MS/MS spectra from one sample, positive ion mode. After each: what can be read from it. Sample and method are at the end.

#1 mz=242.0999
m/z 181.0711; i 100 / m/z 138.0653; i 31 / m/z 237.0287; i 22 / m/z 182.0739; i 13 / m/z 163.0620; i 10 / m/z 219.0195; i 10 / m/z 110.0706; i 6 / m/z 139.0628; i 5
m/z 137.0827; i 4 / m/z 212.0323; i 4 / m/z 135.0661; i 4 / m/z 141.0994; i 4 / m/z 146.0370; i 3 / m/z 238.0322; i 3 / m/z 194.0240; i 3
Small ions: 138.0653 C6H8N3O+, 110.0706 C5H8N3+. Formula: undetermined. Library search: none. Retention time: 43 s.

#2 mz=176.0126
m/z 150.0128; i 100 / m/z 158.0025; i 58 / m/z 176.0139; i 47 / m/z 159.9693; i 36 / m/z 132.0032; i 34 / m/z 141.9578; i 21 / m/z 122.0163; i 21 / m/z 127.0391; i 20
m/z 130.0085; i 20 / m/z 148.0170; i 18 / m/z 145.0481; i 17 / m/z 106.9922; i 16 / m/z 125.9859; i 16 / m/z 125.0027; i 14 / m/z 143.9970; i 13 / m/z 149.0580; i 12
Neutral losses: H2O to 158.0025, CO to 148.0170. Formula: undetermined. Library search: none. Retention time: 184 s.

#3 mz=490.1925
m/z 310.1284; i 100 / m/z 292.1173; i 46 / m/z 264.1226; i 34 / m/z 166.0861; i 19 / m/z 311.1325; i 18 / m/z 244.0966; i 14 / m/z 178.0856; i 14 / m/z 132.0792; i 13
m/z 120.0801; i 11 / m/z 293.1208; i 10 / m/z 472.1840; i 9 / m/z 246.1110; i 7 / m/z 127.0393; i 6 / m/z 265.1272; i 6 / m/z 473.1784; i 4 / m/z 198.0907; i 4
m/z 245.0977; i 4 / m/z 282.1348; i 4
Ion C21H32NO12+, likely [M+H]+ of C21H31NO12; structure open. Likely class: Carboxylic acids and derivatives. Retention time: 34 s.
Peak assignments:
  120.0801 = C8H10N+
  127.0393 = C6H7O3+
  132.0792 = C9H10N+
  166.0861 = C9H12NO2+
  178.0856 = C10H12NO2+
  198.0907 = C13H12NO+
  244.0966 = C14H14NO3+
  246.1110 = C14H16NO3+
  264.1226 = C14H18NO4+
  292.1173 = C15H18NO5+
Ranked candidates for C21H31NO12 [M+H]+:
  O=C(O)C(Cc1ccccc1)NCC1(O)OCC(O)C(OC2OC(CO)C(O)C(O)C2O)C1O, p=0.24
  O=C(O)C(Cc1ccccc1)NCC1(O)OC(CO)C(OC2OC(CO)C(O)C(O)C2O)C1O (in silico), p=0.06
  other, p=0.70

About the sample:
Source given for the study: food metagenome
Mass spectrometer: maXis
Preparation in this study: Ethanol extraction of food; C18 reversed-phase UHPLC, Bruker maXis Impact QTOF, positive polarity LC-MS/MS.
Sample metadata: extract: ethanol; material: MILKY_WAY_Bar; method: C18 RP-UHPLC, positive mode, maXis Impact
Title: GFOP - Food - Plate23 candy complex
Accession: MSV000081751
